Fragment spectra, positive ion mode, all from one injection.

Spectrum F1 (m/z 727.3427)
121.065:2[C8H9O+] 138.053:2[C5H9NNaO2+] 197.090:2[C7H14N2NaO3+] 205.095:5[C9H14N2NaO2+] 207.075:2[C8H12N2NaO3+] 219.074:1[C9H12N2NaO3+] 248.137:4[C11H19N3NaO2+] 276.134:2 292.126:3[C9H18N5O6+] 294.143:12[C12H21N3NaO4+] 303.320:2 317.159:2 331.141:1[C16H19N4O4+] 363.162:5 377.147:6 391.195:21 428.193:2[C21H26N5O5+] 460.216:8[C20H31N5NaO6+] 474.200:15 487.231:2 513.247:6 541.241:8 558.267:2 559.255:2 584.284:19[C31H39N5NaO5+] 630.289:17[C32H41N5NaO7+ (loss of C5H7NO)] 699.346:3 727.342:100[precursor]
ID: Tentatively Antibiotic A-54556B, CC=CC=CC=CC(=O)NC(Cc1ccccc1)C(=O)NC1COC(=O)C2CCCN2C(=O)C(C)NC(=O)C(C)N(C)C(=O)C2CCCN2C1=O or a related isomer (C37H48N6O8, [M+Na]+). (p = 0.62). Eluted at 9.4 min.
Candidates for C37H48N6O8 [M+Na]+, with the chance of each: Antibiotic A-54556B, CC=CC=CC=CC(=O)NC(Cc1ccccc1)C(=O)NC1COC(=O)C2CCCN2C(=O)C(C)NC(=O)C(C)N(C)C(=O)C2CCCN2C1=O 62%; other 38%

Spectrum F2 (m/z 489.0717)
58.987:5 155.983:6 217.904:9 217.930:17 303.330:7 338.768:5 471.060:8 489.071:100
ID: Likely inorganic or metal-containing ion. (p = 0.65). Eluted at 9.4 min.

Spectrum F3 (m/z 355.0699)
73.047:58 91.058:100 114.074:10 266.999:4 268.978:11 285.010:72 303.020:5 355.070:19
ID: Likely siloxane background ion. (p = 0.95). Eluted at 9.4 min.

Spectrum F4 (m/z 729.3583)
221.860:9 248.137:5 294.141:7[C9H20N5O6+] 363.164:6[C15H24N4NaO5+] 365.663:5 391.192:17 460.216:11 476.214:15[C22H30N5O7+] 489.245:5 538.305:5[C32H41N3NaO3+] 543.258:6 586.298:21[C28H43N4NaO8+•] 632.300:15 720.239:4 725.492:6 729.357:100[precursor]
ID: Ion C37H50N6NaO8+, likely [M+Na]+ of C37H50N6O8; structure open. (p = 0.85). Eluted at 9.5 min.
Candidates for C37H50N6O8 [M+Na]+, with the chance of each: CCCC=CC=CC(=O)NC(Cc1ccccc1)C(=O)NC1COC(=O)C2CCCN2C(=O)C(C)NC(=O)C(C)N(C)C(=O)C2CCCN2C1=O (in silico) 14%; other 86%

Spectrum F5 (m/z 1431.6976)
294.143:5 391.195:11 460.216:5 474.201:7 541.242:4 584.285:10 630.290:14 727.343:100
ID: Tentative composition C74H96N12NaO16+. Much of the strong signal is not assigned to this ion. Eluted at 9.3 min.

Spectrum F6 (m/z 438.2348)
58.066:7[C3H8N+] 70.066:56[C4H8N+] 114.055:9[C5H8NO2+] 116.071:7[C5H10NO2+] 139.087:5[C7H11N2O+] 141.102:12[C7H13N2O+] 157.097:5[C7H13N2O2+] 167.082:43[C8H11N2O2+] 169.097:8[C8H13N2O2+] 185.092:4[C8H13N2O3+] 195.077:32[C9H11N2O3+] 222.124:18[C11H16N3O2+] 234.124:23[C12H16N3O2+] 252.134:100[C12H18N3O3+] 254.150:4[C12H20N3O3+] 270.145:22[C12H20N3O4+] 280.129:70[C13H18N3O4+] 282.145:6[C13H20N3O4+] 323.171:4[C15H23N4O4+] 349.187:8[C17H25N4O4+ (loss of C3H7NO2)] 351.166:5[C16H23N4O5+ (loss of C4H9NO)] 353.182:5[C16H25N4O5+ (loss of C4H7NO)] 420.224:20[C20H30N5O5+ (loss of H2O)] 438.235:6[precursor]
ID: Ion C20H32N5O6+, likely [M+H]+ of C20H31N5O6; structure open. (p = 0.79). Eluted at 9.3 min.
Candidates for C20H31N5O6 [M+H]+, with the chance of each: CC1NC(=O)C(C)N(C)C(=O)C2CCCN2C(=O)C(N)COC(=O)C2CCCN2C1=O 23%; other 77%

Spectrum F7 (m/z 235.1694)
57.071:10[C4H9+] 95.086:5[C7H11+] 109.102:6[C8H13+] 119.085:5[C9H11+] 121.101:7[C9H13+] 137.096:8[C9H13O+ (loss of C6H10O)] 179.107:100[C11H15O2+ (loss of C4H8)] 219.067:11 235.169:78[precursor]
ID: Ion C15H23O2+, likely [M+H]+ of C15H22O2; structure open. (p = 0.89). Eluted at 9.5 min.
Candidates for C15H22O2 [M+H]+, with the chance of each: 3,5-Ditert-butyl-4-hydroxybenzaldehyde, CC(C)(C)c1cc(C=O)cc(C(C)(C)C)c1O 44%; 5,7-ditert-butyl-1-oxaspiro[2.5]octa-4,7-dien-6-one, CC(C)(C)C1=CC2(C=C(C(C)(C)C)C1=O)CO2 4%; 3-acetyl-2,5-ditert-butylcyclopenta-2,4-dien-1-one, CC(=O)C1=C(C(C)(C)C)C(=O)C(C(C)(C)C)=C1 4%; other 48%

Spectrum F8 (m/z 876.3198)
105.034:35[C7H5O+] 105.070:5[C8H9+] 133.065:5[C9H9O+] 144.042:9[C7H7NNaO+] 290.079:4[C16H13NNaO3+] 308.089:100[C16H15NNaO4+] 409.162:7[C22H26NaO6+] 469.183:8[C24H30NaO8+] 531.199:28[C29H32NaO8+] 591.220:11[C31H36NaO10+]
ID: Tentatively Paclitaxel, CC(=O)OC1C(=O)C2(C)C(O)CC3OCC3(OC(C)=O)C2C(OC(=O)c2ccccc2)C2(O)CC(OC(=O)C(O)C(NC(=O)c3ccccc3)c3ccccc3)C(C)=C1C2(C)C (C47H51NO14, [M+Na]+). (p = 0.56). Eluted at 9.4 min.
Candidates for C47H51NO14 [M+Na]+, with the chance of each: Paclitaxel, CC(=O)OC1C(=O)C2(C)C(O)CC3OCC3(OC(C)=O)C2C(OC(=O)c2ccccc2)C2(O)CC(OC(=O)C(O)C(NC(=O)c3ccccc3)c3ccccc3)C(C)=C1C2(C)C 56%; CC(=O)OC1C(=O)C2(C)C(O)CC3OCC3(OC(=O)c3ccccc3)C2C(OC(C)=O)C2(O)CC(OC(=O)C(O)C(NC(=O)c3ccccc3)c3ccccc3)C(C)=C1C2(C)C 5%; CC(=O)OC1C(=O)C2(C)C(O)CC(OC(C)=O)C3(CO3)C2C(OC(=O)c2ccccc2)C2(O)CC(OC(=O)C(O)C(NC(=O)c3ccccc3)c3ccccc3)C(C)=C1C2(C)C 4%; other 35%

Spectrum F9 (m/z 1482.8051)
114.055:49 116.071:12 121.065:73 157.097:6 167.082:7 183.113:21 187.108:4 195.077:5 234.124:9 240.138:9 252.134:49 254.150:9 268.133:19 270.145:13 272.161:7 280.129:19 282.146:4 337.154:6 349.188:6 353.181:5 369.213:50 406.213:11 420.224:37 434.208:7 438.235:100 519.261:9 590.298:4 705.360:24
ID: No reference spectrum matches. No formula scored well. Low-mass fragments fit 167.082 C8H11N2O2+, 157.097 C7H13N2O2+, 121.065 C8H9O+, 116.071 C5H10NO2+, 114.055 C5H8NO2+. Eluted at 9.3 min.

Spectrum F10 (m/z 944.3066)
105.034:16 149.096:4[C10H13O+] 303.323:8 308.089:100 469.185:7 531.199:36 551.885:5 573.714:4 591.225:19 596.765:4
ID: Tentative composition C48H50F3NNaO14+. (p = 0.71). Eluted at 9.4 min.
Candidates for C48H50F3NO14 [M+Na]+, with the chance of each: CC(=O)OC1C(=O)C2(C)C(O)CC3OCC3(OC(C)=O)C2C(OC(=O)c2ccccc2)C2(O)CC(OC(=O)C(O)C(NC(=O)c3ccccc3)c3ccc(C(F)(F)F)cc3)C(C)=C1C2(C)C 28%; CC(=O)OC1C(=O)C2(C)C(O)CC3OCC3(OC(C)=O)C2C(OC(=O)c2ccccc2)C2C(O)C(OC(=O)C(O)C(NC(=O)c3ccccc3)c3ccc(C(F)(F)F)cc3)C(C)=C1C2(C)C 3%; other 69%

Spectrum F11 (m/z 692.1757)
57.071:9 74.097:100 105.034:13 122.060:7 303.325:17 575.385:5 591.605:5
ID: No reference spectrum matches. Candidate ion formulas, none certain: C38H30NO12+, score 0.19. Low-mass fragments fit 122.060 C7H8NO+, 74.097 C4H12N+. Eluted at 9.4 min.

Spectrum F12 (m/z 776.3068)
91.055:9[C7H7+] 95.050:4[C6H7O+] 105.034:100[C7H5O+] 105.070:4[C8H9+] 118.065:7[C8H8N+] 119.049:9[C8H7O+] 122.060:29[C7H8NO+] 133.065:5[C9H9O+] 159.081:10[C11H11O+] 193.101:5[C15H13+] 233.133:5[C18H17+] 237.128:5[C17H17O+] 240.102:11[C15H14NO2+] 263.143:8[C19H19O+] 281.155:4[C19H21O2+] 291.138:5[C20H19O2+] 309.148:6[C20H21O3+]
ID: Tentative composition C45H46NO11+. (p = 0.74). Eluted at 9.4 min.
Candidates, with the chance of each: CC(=O)OC1C2=C(C)C(OC(=O)C(O)C(NC(=O)c3ccccc3)c3ccccc3)CC(O)(C(OC(=O)c3ccccc3)c3ccccc3C1OC(C)=O)C2(C)C as [M+H]+ 14%; C=C1C2=CC(=O)C3(C)C(O)CC4OCC4(OC(C)=O)C3C(OC(=O)c3ccccc3)C(O)(CC1OC(=O)C(O)C(NC(=O)c1ccccc1)c1ccccc1)C2(C)C as [M+H-H2O]+ 7%; other 79%

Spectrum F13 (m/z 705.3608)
58.066:9[C3H8N+] 70.066:25[C4H8N+] 86.061:22[C4H8NO+] 91.055:5[C7H7+] 93.070:17[C7H9+] 114.055:59[C5H8NO2+] 116.071:13[C5H10NO2+] 121.065:100[C8H9O+] 157.097:6[C7H13N2O2+] 167.082:8[C8H11N2O2+] 183.113:14[C9H15N2O2+] 187.108:4[C8H15N2O3+] 195.077:6[C9H11N2O3+] 234.124:8[C12H16N3O2+] 240.138:8[C16H18NO+] 252.134:38[C12H18N3O3+] 254.150:7[C12H20N3O3+] 268.133:16[C17H18NO2+] 270.145:9[C12H20N3O4+] 272.161:5[C12H22N3O4+] 280.129:15[C13H18N3O4+] 349.187:5 369.214:9[C17H29N4O5+] 406.213:8[C24H28N3O3+] 420.224:14[C20H30N5O5+] 434.208:4[C25H28N3O4+] 438.235:10[C20H32N5O6+] 519.259:4[C29H35N4O5+]
ID: Tentatively Antibiotic A-54556B, CC=CC=CC=CC(=O)NC(Cc1ccccc1)C(=O)NC1COC(=O)C2CCCN2C(=O)C(C)NC(=O)C(C)N(C)C(=O)C2CCCN2C1=O or a related isomer (C37H48N6O8, [M+H]+). (p = 0.70). Eluted at 9.3 min.
Candidates for C37H48N6O8 [M+H]+, with the chance of each: Antibiotic A-54556B, CC=CC=CC=CC(=O)NC(Cc1ccccc1)C(=O)NC1COC(=O)C2CCCN2C(=O)C(C)NC(=O)C(C)N(C)C(=O)C2CCCN2C1=O 70%; other 30%

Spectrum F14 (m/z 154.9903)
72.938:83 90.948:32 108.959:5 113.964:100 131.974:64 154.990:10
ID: Likely inorganic or metal-containing ion. (p = 0.80). Eluted at 9.4 min.

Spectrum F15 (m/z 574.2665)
70.066:6[C4H8N+] 211.144:20[C11H19N2O2+] 223.087:9[C14H11N2O+] 249.066:100[C15H9N2O2+] 266.092:22[C15H12N3O2+] 346.116:7
ID: Tentative composition C31H36N5O6+. (p = 0.50). Eluted at 9.4 min.

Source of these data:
MS platform: Q Exactive HF
Preparation in this study: Natural product mixture at 5 ug/mL; Q Exactive HF; acquisition modes DDA, DIA (SWATH-like) and AIF.
Run type: standard
Method: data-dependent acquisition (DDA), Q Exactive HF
Dose: 5 ug/mL
Material: mixture of natural product standards
Study: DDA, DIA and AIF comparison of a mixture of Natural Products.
